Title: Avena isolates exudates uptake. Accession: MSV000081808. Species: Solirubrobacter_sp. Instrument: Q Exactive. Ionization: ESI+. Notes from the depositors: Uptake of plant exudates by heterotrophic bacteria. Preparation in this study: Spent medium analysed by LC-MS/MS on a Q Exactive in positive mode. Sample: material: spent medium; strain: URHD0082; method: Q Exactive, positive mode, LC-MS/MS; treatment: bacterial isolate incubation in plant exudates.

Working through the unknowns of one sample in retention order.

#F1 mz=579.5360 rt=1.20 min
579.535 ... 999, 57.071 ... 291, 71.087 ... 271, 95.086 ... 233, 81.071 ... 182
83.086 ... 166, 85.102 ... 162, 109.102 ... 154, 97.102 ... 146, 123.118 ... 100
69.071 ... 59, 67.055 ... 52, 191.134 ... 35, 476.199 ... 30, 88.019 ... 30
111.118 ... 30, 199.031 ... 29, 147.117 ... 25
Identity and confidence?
Small ions: 147.117 C11H15+, 123.118 C9H15+, 111.118 C8H15+, 109.102 C8H13+, 97.102 C7H13+, 95.086 C7H11+, 85.102 C6H13+, 83.086 C6H11+, 81.071 C6H9+, 69.071 C5H9+.

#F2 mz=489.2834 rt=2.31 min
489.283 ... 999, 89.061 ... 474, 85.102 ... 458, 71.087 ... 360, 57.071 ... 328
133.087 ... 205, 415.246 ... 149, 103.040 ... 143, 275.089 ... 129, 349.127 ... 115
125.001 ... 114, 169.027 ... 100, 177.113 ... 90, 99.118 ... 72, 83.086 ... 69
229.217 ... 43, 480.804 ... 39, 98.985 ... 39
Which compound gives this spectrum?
Small ions: 133.087 C6H13O3+, 103.040 C4H7O3+, 99.118 C7H15+, 89.061 C4H9O2+, 85.102 C6H13+, 83.086 C6H11+, 71.087 C5H11+. Commonly read as 133.087 (polyethylene glycol unit), 89.061 (polyethylene glycol unit), though other structures fit.

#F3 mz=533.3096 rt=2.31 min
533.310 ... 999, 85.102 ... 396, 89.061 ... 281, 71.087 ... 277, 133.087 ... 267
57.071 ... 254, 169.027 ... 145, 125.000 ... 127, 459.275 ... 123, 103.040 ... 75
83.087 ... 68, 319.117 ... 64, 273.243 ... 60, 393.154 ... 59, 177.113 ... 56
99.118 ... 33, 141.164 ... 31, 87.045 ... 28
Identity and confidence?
Small ions: 141.164 C10H21+, 133.087 C6H13O3+, 103.040 C4H7O3+, 99.118 C7H15+, 89.061 C4H9O2+, 87.045 C4H7O2+, 85.102 C6H13+, 83.087 C6H11+, 71.087 C5H11+. Commonly read as 133.087 (polyethylene glycol unit), 89.061 (polyethylene glycol unit), though other structures fit.

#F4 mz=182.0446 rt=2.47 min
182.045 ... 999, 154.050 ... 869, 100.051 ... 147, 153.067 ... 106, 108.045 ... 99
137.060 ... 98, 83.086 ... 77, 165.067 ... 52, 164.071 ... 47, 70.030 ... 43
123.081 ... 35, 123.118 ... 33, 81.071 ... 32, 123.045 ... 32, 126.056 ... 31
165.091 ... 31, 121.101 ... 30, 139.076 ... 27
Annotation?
Small ions: 108.045 C6H6NO+.

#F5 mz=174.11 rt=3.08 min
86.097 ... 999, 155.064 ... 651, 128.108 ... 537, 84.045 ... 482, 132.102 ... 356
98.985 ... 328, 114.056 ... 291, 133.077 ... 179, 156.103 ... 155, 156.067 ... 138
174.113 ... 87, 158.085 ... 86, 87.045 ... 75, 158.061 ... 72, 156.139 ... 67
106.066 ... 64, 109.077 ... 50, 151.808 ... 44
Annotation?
No annotation.

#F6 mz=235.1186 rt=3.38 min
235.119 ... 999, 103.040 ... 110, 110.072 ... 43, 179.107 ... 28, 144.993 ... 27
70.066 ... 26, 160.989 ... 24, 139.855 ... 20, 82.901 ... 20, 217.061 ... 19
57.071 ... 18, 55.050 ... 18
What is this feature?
Small ions: 103.040 C4H7O3+, 70.066 C4H8N+. Commonly read as 70.066 (proline immonium), though other structures fit.

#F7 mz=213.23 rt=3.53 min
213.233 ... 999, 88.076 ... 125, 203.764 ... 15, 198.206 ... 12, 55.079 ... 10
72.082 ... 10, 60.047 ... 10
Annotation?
No annotation.

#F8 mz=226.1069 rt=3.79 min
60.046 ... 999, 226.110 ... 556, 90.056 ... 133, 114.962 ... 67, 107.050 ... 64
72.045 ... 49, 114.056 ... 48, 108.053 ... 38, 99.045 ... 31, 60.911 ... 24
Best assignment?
Small ions: 107.050 C7H7O+, 90.056 C3H8NO2+.

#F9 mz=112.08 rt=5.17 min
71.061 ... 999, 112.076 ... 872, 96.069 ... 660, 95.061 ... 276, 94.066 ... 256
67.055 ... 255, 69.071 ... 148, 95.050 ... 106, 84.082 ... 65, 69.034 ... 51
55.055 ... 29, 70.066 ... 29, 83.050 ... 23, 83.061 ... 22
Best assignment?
Unassigned.

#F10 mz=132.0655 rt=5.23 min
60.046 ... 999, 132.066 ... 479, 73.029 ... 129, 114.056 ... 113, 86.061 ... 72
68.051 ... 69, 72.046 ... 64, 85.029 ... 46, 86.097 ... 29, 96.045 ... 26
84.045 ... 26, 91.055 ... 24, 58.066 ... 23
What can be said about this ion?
Small ions: 114.056 C5H8NO2+, 86.061 C4H8NO+, 73.029 C3H5O2+.

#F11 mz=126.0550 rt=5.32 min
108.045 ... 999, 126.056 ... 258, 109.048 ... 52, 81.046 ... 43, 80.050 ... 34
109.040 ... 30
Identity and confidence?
Small ions: 108.045 C6H6NO+.

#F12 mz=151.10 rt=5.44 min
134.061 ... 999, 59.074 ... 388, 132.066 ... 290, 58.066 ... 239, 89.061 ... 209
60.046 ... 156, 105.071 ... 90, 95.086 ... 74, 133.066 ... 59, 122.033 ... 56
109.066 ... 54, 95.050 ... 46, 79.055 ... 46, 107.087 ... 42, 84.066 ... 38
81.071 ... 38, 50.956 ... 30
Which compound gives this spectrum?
Small ions: 109.066 C7H9O+, 105.071 C8H9+, 95.086 C7H11+.

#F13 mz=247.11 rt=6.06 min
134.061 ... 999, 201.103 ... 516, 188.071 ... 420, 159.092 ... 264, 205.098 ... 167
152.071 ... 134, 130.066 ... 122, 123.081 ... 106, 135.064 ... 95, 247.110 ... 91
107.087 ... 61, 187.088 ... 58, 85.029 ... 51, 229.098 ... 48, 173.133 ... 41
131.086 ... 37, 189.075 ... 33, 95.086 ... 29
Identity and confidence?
Small ions: 159.092 C10H11N2+, 152.071 C8H10NO2+, 130.066 C9H8N+, 123.081 C8H11O+, 107.087 C8H11+, 85.029 C4H5O2+. Commonly read as 159.092 (tryptophan immonium), though other structures fit.

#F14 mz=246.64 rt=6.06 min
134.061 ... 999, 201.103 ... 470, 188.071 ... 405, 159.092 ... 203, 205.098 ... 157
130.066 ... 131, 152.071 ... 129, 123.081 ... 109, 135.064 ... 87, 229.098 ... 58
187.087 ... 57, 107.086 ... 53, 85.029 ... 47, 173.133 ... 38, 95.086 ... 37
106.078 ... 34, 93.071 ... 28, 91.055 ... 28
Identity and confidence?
No annotation.

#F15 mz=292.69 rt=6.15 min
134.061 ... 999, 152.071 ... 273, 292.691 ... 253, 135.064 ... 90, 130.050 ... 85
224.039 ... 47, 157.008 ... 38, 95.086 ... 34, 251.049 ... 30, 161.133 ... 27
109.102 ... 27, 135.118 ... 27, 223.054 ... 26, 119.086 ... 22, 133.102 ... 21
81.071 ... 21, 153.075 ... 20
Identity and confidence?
Unknown.

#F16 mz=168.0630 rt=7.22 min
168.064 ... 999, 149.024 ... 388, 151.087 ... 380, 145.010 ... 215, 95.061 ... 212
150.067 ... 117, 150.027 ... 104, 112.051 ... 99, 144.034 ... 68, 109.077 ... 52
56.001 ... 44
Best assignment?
Not annotated.

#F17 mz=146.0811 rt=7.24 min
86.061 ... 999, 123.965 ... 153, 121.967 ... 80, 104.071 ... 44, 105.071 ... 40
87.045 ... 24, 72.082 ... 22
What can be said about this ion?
Small ions: 86.061 C4H8NO+. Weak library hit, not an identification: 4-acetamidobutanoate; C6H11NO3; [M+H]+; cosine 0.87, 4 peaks.

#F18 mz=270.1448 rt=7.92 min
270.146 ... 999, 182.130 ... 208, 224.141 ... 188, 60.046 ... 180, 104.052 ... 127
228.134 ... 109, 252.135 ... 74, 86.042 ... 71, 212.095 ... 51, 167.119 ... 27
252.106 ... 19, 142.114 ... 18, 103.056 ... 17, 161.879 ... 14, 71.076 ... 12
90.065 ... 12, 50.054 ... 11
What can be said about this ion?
Small ions: 167.119 C9H15N2O+.

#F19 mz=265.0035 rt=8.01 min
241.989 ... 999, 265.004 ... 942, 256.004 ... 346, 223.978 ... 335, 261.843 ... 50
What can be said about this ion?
Likely iron adduct ion: FeC10H11NO4+.

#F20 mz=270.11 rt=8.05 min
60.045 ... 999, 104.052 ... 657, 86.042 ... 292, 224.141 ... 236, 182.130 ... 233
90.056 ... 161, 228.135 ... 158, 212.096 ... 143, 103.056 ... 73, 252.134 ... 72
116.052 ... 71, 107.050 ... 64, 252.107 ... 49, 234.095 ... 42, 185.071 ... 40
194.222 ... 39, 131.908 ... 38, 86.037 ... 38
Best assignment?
Small ions: 107.050 C7H7O+, 90.056 C3H8NO2+.

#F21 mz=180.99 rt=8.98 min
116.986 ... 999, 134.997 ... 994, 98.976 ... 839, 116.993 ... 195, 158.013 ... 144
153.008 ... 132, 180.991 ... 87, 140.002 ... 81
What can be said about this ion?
Likely calcium adduct ion: CaC2H7NO6+.

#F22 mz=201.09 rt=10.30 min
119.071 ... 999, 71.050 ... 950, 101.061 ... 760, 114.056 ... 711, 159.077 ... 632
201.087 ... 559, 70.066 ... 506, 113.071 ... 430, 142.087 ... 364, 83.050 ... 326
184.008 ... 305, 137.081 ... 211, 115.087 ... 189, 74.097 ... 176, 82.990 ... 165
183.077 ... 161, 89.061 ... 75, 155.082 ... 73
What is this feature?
Small ions: 101.061 C5H9O2+, 83.050 C5H7O+, 74.097 C4H12N+, 71.050 C4H7O+, 70.066 C4H8N+. Commonly read as 70.066 (proline immonium), though other structures fit.

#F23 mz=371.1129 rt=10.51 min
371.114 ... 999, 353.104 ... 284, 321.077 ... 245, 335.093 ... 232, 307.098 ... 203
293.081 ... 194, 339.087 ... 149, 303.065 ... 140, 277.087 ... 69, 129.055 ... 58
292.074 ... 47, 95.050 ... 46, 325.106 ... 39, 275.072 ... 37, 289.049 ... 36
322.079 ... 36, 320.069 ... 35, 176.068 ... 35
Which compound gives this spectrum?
Small ions: 129.055 C6H9O3+, 95.050 C6H7O+.

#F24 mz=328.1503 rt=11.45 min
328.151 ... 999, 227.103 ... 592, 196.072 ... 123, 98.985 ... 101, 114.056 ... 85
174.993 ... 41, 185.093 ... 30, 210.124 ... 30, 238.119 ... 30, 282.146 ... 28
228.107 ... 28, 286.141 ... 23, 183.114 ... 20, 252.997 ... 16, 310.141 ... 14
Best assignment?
Small ions: 114.056 C5H8NO2+.

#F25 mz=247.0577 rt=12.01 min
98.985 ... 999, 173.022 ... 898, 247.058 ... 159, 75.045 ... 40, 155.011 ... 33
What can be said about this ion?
Not annotated.
